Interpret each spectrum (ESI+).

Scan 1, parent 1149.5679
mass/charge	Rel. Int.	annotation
85.0286	0.36	C4H5O2+
163.0607	0.30	C6H11O5+
169.0480	0.22
187.0593	0.56	C8H11O5+
205.0709	1.00	C8H13O6+
337.1124	0.18	C13H21O10+
421.3446	0.43
439.3560	0.43	C30H47O2+
457.3696	0.40
633.4020	0.19
Best ion formula, uncertain: C55H89O25+.

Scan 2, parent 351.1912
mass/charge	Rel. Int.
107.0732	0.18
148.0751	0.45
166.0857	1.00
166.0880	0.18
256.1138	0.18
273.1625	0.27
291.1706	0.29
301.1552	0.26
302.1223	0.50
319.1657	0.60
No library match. No formula scored well. Losses from the precursor: CH4O to 319.1657, C2H4O2 to 291.1706.

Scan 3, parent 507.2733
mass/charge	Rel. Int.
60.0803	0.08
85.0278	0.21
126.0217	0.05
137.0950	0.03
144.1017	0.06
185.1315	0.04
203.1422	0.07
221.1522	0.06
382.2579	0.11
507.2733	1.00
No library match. No formula scored well. By mass alone: 144.1017 C7H14NO2+, 60.0803 C3H10N+.
